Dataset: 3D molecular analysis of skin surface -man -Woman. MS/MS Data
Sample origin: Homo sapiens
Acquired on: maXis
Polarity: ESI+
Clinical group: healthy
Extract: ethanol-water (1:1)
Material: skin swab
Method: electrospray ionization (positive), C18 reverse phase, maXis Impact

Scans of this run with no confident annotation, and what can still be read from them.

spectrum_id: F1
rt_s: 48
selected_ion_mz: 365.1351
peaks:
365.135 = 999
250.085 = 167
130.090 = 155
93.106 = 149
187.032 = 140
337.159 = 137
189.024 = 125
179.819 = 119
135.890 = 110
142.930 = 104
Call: Ion formula C20H22NaO5+; adduct and structure open. This ion alone may not settle the call.

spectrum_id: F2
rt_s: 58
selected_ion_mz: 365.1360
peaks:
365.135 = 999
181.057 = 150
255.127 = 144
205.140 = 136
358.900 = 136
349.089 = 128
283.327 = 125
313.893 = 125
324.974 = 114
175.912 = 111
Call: Ion formula probably C20H22NaO5+. This ion alone may not settle the call. Some main peaks are unassigned, so the spectrum may be mixed.

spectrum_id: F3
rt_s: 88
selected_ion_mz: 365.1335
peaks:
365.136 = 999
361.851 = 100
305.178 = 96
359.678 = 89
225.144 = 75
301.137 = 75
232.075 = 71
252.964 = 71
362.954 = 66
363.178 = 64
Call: Ion formula probably C20H22NaO5+. This ion alone may not settle the call.

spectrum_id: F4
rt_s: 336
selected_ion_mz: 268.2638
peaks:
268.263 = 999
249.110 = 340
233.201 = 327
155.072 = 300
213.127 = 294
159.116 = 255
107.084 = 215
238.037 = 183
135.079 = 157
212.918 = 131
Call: Ion formula probably C17H34NO+. A better scan would help confirm this.

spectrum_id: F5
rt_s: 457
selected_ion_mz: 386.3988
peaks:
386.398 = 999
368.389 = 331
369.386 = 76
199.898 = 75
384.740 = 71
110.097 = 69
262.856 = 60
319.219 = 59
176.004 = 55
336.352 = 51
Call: Ion formula probably C24H52NO2+.
